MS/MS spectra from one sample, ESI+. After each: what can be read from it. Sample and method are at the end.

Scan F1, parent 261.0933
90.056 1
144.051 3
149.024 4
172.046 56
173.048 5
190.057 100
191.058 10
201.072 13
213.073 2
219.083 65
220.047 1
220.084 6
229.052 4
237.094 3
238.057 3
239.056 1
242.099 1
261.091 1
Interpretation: No annotation. Retention 11.1 min.

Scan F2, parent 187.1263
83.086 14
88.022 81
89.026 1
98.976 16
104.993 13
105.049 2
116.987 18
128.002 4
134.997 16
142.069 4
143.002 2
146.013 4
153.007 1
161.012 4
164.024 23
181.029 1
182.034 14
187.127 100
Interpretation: Small ions: 83.086 C6H11+. Retention 11.1 min.

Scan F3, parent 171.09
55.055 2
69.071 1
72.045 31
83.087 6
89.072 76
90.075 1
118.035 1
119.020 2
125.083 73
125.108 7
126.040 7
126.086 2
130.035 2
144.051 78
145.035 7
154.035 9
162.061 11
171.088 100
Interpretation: Small ions: 125.083 C5H9N4+, 89.072 C3H9N2O+. Retention 11.1 min.

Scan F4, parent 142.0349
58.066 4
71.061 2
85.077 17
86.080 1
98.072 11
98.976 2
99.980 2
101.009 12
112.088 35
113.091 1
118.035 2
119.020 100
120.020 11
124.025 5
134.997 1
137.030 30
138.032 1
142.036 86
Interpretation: No confident match or formula. Retention 11.1 min.

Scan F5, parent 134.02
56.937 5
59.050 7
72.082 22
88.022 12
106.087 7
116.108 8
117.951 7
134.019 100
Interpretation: Not annotated. Retention 11.2 min.

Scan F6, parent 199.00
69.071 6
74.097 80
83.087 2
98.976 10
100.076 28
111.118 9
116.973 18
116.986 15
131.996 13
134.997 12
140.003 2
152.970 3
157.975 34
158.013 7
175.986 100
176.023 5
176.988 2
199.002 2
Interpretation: Likely metal adduct ion. (p = 0.70). Retention 11.3 min.

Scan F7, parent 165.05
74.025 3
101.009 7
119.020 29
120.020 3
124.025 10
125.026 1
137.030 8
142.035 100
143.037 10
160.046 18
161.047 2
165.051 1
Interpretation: Reads as magnesium adduct ion (MgC6H9N2O2+). (p = 0.94). Retention 11.4 min.

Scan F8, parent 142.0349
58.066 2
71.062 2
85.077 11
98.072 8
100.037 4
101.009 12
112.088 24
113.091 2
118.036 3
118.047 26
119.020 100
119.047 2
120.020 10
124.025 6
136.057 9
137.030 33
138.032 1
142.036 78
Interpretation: Unassigned. Retention 11.5 min.

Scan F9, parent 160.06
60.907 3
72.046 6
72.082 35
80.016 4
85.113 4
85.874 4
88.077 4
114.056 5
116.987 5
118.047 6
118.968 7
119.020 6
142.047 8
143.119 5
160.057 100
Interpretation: Small ions: 88.077 C4H10NO+. Retention 11.5 min.

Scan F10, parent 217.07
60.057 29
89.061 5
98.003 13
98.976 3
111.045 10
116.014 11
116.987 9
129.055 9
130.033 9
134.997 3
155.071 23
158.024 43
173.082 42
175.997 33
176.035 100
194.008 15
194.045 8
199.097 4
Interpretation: Small ions: 173.082 C8H13O4+, 155.071 C8H11O3+, 129.055 C6H9O3+, 111.045 C6H7O2+. Retention 11.6 min.

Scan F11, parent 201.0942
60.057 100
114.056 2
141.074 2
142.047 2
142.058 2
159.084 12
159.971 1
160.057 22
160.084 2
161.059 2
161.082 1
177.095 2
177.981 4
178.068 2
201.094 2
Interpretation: Unassigned. Retention 11.7 min.

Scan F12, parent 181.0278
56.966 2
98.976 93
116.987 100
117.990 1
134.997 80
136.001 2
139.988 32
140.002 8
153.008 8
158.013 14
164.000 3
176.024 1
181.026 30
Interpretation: Likely inorganic or metal-containing ion. (p = 0.80). Retention 12.1 min.

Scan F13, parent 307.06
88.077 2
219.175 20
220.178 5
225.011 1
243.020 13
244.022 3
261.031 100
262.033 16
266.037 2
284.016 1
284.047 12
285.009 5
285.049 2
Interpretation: Unassigned. Retention 12.3 min.

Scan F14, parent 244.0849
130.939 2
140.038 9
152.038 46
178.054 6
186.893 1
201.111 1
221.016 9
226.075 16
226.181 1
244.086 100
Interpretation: Unassigned. Retention 12.5 min.

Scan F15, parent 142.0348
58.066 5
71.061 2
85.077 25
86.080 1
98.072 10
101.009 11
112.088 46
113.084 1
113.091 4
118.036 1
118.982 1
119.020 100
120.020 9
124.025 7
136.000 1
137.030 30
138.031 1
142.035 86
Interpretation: No annotation. Retention 12.7 min.

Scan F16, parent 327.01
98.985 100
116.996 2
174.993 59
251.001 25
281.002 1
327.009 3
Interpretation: No confident match or formula. Retention 13.0 min.

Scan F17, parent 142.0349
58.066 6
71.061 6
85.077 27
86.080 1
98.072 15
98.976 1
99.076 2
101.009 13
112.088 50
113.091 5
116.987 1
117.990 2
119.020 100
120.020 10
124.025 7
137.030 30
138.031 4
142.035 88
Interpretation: No confident match or formula. Retention 13.6 min.

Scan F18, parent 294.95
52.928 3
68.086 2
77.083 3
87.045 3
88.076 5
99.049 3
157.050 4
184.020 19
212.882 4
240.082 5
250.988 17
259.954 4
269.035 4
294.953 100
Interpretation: Small ions: 88.076 C4H10NO+, 87.045 C4H7O2+. Retention 13.7 min.

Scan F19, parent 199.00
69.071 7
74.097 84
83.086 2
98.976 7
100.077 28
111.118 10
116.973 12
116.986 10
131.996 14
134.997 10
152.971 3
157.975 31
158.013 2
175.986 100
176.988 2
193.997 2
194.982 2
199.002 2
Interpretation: Likely metal adduct ion. (p = 0.70). Retention 13.7 min.

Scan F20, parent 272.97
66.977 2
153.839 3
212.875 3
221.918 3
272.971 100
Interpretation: Likely inorganic or metal-containing ion. (p = 0.65). Retention 14.1 min.

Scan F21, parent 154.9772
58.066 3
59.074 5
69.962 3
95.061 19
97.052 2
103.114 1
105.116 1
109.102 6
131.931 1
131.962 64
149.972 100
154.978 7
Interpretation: Not annotated. Retention 14.2 min.

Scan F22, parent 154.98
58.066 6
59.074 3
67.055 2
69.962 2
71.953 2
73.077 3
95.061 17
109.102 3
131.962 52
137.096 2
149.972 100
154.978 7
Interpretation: Likely inorganic or metal-containing ion. (p = 0.80). Retention 14.5 min.

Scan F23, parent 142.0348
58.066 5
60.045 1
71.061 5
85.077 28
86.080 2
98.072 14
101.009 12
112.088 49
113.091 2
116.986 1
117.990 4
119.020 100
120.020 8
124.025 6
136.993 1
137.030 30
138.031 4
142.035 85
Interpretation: Not annotated. Retention 14.7 min.

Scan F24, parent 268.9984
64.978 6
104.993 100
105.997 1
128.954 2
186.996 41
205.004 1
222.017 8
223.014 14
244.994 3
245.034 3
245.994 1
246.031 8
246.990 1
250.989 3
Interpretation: Reads as salt cluster ion (C6H9O6Na4+). (p = 0.97). Retention 14.8 min.

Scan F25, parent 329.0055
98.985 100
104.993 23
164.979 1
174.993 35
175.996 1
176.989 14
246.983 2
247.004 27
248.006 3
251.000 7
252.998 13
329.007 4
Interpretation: Tentative composition C9H19Cl3O4P+. What was isolated is the M+2 isotope of that ion. Retention 15.0 min.

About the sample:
Mass spectrometer: Q Exactive
Preparation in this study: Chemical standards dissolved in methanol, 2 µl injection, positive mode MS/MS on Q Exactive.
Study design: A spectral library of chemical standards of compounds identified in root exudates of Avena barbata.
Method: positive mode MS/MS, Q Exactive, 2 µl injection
Extract: methanol
Material: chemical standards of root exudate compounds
Run type: standard
Study: Library of exudate compounds
Accession: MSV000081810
